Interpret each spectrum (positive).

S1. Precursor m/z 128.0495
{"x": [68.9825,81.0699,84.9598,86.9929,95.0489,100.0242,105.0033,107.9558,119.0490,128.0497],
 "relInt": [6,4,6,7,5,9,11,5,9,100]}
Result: Ion formula probably C9H6N+. This ion alone may not settle the call. RT = 1.1 min

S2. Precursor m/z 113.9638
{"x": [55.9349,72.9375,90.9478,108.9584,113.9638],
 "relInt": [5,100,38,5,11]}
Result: Likely inorganic or metal-containing ion. Confidence 0.80. RT = 1.1 min

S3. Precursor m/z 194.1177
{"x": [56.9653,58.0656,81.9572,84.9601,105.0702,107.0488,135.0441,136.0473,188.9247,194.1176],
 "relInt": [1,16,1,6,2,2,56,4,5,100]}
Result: [M]+ of C11H16NO2; best candidate, uncertain: (4-carboxyphenyl)methyl-trimethylazanium, C[N+](C)(C)Cc1ccc(C(=O)O)cc1. Confidence 0.56. RT = 1.1 min.
Ranked candidates for C11H16NO2 [M]+: (4-carboxyphenyl)methyl-trimethylazanium, C[N+](C)(C)Cc1ccc(C(=O)O)cc1 (0.56); (3-carboxyphenyl)methyl-trimethylazanium, C[N+](C)(C)Cc1cccc(C(=O)O)c1 (0.06); something else (0.38)
Assigned peaks: 58.0656: C3H8N+; 107.0488: C7H7O+ (C4H9NO lost); 135.0441: C8H7O2+ (C3H9N lost); 194.1176: precursor

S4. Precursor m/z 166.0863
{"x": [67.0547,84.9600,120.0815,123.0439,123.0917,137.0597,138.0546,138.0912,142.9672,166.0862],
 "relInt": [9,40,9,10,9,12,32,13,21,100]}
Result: C9H12NO2+; most likely C9H11NO2 as [M+H]+. No structure assigned. Confidence 0.94. RT = 1.1 min.
Ranked candidates for C9H11NO2 [M+H]+: Ethyl 3-aminobenzoate, CCOC(=O)c1cccc(N)c1 (0.16); something else (0.84)
Assigned peaks: 67.0547: C5H7+ (C4H5NO2 lost); 120.0815: C8H10N+ (CH2O2 lost); 123.0439: C7H7O2+ (C2H5N lost); 137.0597: C8H9O2+ (CH3N lost); 138.0546: C7H8NO2+ (C2H4 lost); 138.0912: C8H12NO+ (CO lost); 166.0862: precursor

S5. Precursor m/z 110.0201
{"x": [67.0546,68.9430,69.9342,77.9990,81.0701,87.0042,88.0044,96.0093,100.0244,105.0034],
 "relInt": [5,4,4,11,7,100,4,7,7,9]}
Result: Likely magnesium adduct ion: MgC2H4N3O+. A better scan would help confirm this. Confidence 0.89. RT = 1.2 min

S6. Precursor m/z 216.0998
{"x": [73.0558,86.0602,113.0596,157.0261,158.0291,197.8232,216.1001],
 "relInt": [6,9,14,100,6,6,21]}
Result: C11H15NNaO2+; most likely C11H15NO2 as [M+Na]+. No structure assigned. Confidence 0.77. RT = 1.3 min.
Assigned peaks: 86.0602: C4H8NO+; 113.0596: C6H9O2+; 157.0261: C8H6NaO2+ (C3H9N lost); 216.1001: precursor

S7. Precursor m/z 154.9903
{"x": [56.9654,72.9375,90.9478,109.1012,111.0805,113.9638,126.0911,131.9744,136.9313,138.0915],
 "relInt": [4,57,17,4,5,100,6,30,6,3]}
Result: Likely inorganic or metal-containing ion. Confidence 0.80. RT = 1.4 min

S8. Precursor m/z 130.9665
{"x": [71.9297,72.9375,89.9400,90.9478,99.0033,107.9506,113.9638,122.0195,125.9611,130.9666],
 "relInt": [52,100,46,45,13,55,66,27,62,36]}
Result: Likely inorganic or metal-containing ion. Confidence 0.80. RT = 1.6 min

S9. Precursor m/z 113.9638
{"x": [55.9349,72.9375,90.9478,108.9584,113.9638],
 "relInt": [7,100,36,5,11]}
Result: Likely inorganic or metal-containing ion. Confidence 0.80. RT = 1.6 min

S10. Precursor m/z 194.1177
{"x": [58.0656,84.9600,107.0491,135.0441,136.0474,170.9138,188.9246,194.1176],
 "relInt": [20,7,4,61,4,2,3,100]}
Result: [M]+ of C11H16NO2; best candidate, uncertain: (4-carboxyphenyl)methyl-trimethylazanium, C[N+](C)(C)Cc1ccc(C(=O)O)cc1. Confidence 0.57. RT = 1.6 min.
Ranked candidates for C11H16NO2 [M]+: (4-carboxyphenyl)methyl-trimethylazanium, C[N+](C)(C)Cc1ccc(C(=O)O)cc1 (0.57); (3-carboxyphenyl)methyl-trimethylazanium, C[N+](C)(C)Cc1cccc(C(=O)O)c1 (0.06); something else (0.37)
Assigned peaks: 58.0656: C3H8N+; 107.0491: C7H7O+ (C4H9NO lost); 135.0441: C8H7O2+ (C3H9N lost); 194.1176: precursor

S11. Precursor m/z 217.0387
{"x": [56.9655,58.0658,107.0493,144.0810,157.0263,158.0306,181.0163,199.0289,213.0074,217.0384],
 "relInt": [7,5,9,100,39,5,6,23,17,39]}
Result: Neutral losses: H2O to 199.0289. Fragments with one fitting formula: 107.0493 C7H7O+. No formula scored well. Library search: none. RT = 1.7 min

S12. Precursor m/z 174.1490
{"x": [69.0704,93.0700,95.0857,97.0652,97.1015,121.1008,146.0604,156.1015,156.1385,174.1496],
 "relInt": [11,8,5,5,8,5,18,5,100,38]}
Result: [M+H]+ of C9H19NO2; best candidate, uncertain: 9-aminononanoic acid, NCCCCCCCCC(=O)O. Confidence 0.65. RT = 1.7 min.
Ranked candidates for C9H19NO2 [M+H]+: 9-aminononanoic acid, NCCCCCCCCC(=O)O (0.65); something else (0.35)
Assigned peaks: 69.0704: C5H9+; 93.0700: C7H9+ (C2H11NO2 lost); 95.0857: C7H11+ (C2H9NO2 lost); 97.0652: C6H9O+ (C3H11NO lost); 97.1015: C7H13+ (C2H7NO2 lost); 121.1008: C9H13+ (2 H2O + NH3 lost); 156.1385: C9H18NO+ (H2O lost); 174.1496: precursor

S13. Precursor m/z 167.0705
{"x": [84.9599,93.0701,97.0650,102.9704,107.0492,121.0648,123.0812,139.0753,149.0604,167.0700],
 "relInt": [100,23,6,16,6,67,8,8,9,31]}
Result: The ion is C9H11O3+. RT = 1.8 min

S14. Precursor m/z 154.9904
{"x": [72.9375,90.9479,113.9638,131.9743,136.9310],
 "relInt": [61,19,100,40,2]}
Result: Likely inorganic or metal-containing ion. Confidence 0.80. RT = 1.9 min

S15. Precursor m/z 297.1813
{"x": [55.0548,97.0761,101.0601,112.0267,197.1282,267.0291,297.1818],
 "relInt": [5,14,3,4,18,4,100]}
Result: Ion formula probably C15H25N2O4+. Confidence 0.81. RT = 1.9 min.
Assigned peaks: 55.0548: C4H7+; 97.0761: C5H9N2+; 101.0601: C5H9O2+; 112.0267: C4H4N2O2+•; 197.1282: C10H17N2O2+; 297.1818: precursor

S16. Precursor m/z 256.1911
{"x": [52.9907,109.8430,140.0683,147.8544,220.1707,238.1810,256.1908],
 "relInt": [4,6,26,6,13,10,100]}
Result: Ion formula probably C14H26NO3+. RT = 2.0 min

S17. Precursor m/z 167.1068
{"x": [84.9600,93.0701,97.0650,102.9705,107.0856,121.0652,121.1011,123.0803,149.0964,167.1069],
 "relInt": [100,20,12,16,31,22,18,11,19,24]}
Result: The ion is C10H15O2+. Confidence 1.00. RT = 2.0 min.
Assigned peaks: 93.0701: C7H9+ (C3H6O2 lost); 97.0650: C6H9O+ (C4H6O lost); 107.0856: C8H11+ (C2H4O2 lost); 121.0652: C8H9O+ (C2H6O lost); 121.1011: C9H13+ (CH2O2 lost); 123.0803: C8H11O+ (C2H4O lost); 149.0964: C10H13O+ (H2O lost); 167.1069: precursor

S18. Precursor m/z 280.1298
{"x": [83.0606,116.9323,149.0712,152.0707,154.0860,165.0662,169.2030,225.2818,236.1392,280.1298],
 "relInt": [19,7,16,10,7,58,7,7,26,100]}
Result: Neutral losses: CO2 to 236.1392. Ranked ion formulas (unconfirmed): C13H18N3O4+ (72% of fragment height). The first would be C13H17N3O4 as [M+H]+. Under C13H18N3O4+: fragment formulas: 236.1392 C12H18N3O2+, 165.0662 C8H9N2O2+, 154.0860 C8H12NO2+, 152.0707 C8H10NO2+, 149.0712 C8H9N2O+, 83.0606 C4H7N2+. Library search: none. RT = 2.0 min

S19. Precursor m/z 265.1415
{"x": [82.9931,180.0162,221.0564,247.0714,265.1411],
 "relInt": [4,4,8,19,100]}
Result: Ion formula probably C13H22NaO4+. This ion alone may not settle the call. RT = 2.1 min

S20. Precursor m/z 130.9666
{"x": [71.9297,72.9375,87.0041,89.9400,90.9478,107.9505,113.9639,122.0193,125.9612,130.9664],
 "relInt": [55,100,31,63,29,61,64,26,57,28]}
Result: Likely iron adduct ion: FeC2H5NO2+. Confidence 0.97. RT = 2.1 min

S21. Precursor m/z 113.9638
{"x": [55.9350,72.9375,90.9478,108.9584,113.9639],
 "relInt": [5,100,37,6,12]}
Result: Likely inorganic or metal-containing ion. Confidence 0.80. RT = 2.1 min

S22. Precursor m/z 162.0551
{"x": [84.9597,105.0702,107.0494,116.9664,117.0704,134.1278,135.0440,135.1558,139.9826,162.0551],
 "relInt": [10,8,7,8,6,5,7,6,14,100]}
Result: Ion formula probably C9H8NO2+. RT = 2.1 min

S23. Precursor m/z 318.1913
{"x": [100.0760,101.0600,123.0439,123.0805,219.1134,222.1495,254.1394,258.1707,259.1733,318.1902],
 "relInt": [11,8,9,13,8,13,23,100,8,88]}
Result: Ion formula probably C15H28NO6+. Confidence 0.69. RT = 2.2 min.
Assigned peaks: 100.0760: C5H10NO+; 101.0600: C5H9O2+; 123.0439: C7H7O2+; 123.0805: C8H11O+; 222.1495: C13H20NO2+ (C2H8O4 lost); 254.1394: C13H20NO4+ (C2H8O2 lost); 258.1707: C13H24NO4+ (C2H4O2 lost); 318.1902: precursor

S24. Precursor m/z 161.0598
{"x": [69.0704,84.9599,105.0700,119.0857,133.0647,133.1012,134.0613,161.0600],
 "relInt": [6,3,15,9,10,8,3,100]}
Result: The ion is C10H9O2+. RT = 2.3 min

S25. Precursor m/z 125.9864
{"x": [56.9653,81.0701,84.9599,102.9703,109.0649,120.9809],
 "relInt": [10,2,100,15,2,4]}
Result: Likely calcium adduct ion: CaC3H4NO2+. Confidence 0.65. RT = 2.3 min

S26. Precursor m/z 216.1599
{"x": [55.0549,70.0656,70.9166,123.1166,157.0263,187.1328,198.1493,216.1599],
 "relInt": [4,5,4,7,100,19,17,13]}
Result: The ion is C11H22NO3+. A better scan would help confirm this. Some main peaks are unassigned, so the spectrum may be mixed. RT = 2.3 min

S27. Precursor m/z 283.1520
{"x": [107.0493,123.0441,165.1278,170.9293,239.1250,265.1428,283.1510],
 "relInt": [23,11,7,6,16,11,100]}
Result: Ion formula probably C13H24NaO5+. A better scan would help confirm this. Confidence 0.72. RT = 2.4 min.
Assigned peaks: 107.0493: C7H7O+; 123.0441: C7H7O2+; 165.1278: C11H17O+; 239.1250: C11H20NaO4+ (C2H4O lost); 283.1510: precursor

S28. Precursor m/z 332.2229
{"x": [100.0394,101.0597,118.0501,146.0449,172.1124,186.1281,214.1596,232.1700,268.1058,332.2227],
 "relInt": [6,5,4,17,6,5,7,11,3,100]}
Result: Ion formula probably C20H30NO3+. A better scan would help confirm this. Confidence 0.80. RT = 2.4 min.
Assigned peaks: 100.0394: C4H6NO2+; 101.0597: C5H9O2+; 118.0501: C4H8NO3+; 172.1124: C12H14N+; 186.1281: C13H16N+; 214.1596: C15H20N+; 232.1700: C15H22NO+; 332.2227: precursor

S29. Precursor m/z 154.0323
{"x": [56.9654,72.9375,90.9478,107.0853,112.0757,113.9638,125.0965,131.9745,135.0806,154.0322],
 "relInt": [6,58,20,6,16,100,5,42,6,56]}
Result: Ion formula probably C7H8NOS+. Possibly formed in the source. Some main peaks are unassigned, so the spectrum may be mixed. RT = 2.5 min

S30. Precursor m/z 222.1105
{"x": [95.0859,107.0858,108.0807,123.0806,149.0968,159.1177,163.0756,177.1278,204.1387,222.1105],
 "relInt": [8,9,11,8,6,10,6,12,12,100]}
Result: The ion is C10H17NNaO3+. This ion alone may not settle the call. Confidence 0.97. RT = 2.5 min.
Assigned peaks: 95.0859: C7H11+; 107.0858: C8H11+; 108.0807: C7H10N+; 123.0806: C8H11O+ (C2H6NNaO2 lost); 149.0968: C10H13O+ (H4NNaO2 lost); 163.0756: C10H11O2+ (H6NNaO lost); 222.1105: precursor

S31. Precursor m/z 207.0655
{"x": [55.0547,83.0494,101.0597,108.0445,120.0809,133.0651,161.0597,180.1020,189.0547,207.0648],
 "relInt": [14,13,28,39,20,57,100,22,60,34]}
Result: Neutral losses: H2O to 189.0547, CH2O2 to 161.0597, C2H2O3 to 133.0651. Ranked ion formulas (unconfirmed): C11H11O4+ (56% of fragment height). The first would be C11H10O4 as [M+H]+. Under C11H11O4+: main product ions: 189.0547 C11H9O3+, 161.0597 C10H9O2+, 133.0651 C9H9O+, 83.0494 C5H7O+, 55.0547 C4H7+. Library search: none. RT = 2.5 min

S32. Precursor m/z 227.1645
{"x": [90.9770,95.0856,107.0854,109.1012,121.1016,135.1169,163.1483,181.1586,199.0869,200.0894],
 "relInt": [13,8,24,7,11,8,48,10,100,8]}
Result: The ion is C13H23O3+. This ion alone may not settle the call. RT = 2.5 min

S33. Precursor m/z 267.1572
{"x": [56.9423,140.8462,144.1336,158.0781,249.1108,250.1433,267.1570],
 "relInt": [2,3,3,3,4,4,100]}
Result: Ion formula probably C13H24NaO4+. A better scan would help confirm this. RT = 2.6 min

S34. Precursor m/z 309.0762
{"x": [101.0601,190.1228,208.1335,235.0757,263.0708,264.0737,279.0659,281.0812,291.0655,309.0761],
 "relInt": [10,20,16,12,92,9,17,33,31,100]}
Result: C18H13O5+; most likely C18H12O5 as [M+H]+. No structure assigned. Confidence 0.75. RT = 2.6 min.
Ranked candidates for C18H12O5 [M+H]+: 4,9,11-trihydroxy-2-methyl-11H-benzo[b]fluorene-5,10-dione, Cc1cc(O)c2c(c1)C(O)C1=C2C(=O)c2cccc(O)c2C1=O (0.06); Lagumycin B, Cc1cc(O)c2c(c1)COC1=C2C(=O)c2cccc(O)c2C1=O (0.05); something else (0.89)
Assigned peaks: 235.0757: C16H11O2+ (C2H2O3 lost); 263.0708: C17H11O3+ (CH2O2 lost); 279.0659: C17H11O4+ (CH2O lost); 281.0812: C17H13O4+ (CO lost); 291.0655: C18H11O4+ (H2O lost); 309.0761: precursor

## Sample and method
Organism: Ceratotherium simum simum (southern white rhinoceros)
Mass spectrometer: Q Exactive
Study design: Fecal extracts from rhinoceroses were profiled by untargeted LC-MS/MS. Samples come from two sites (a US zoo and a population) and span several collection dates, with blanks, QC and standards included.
Sample metadata: latitude and longitude as deposited: 32.88 N, 117.23 W; health: healthy; method: C18 reverse phase, positive ESI, Q Exactive; setting: zoo; sex: female; extract: methanol-water (1:1); material: feces
Dataset: SD Zoo - Rhino fecal samples 2019
Keywords: Rhino, fecal
Repository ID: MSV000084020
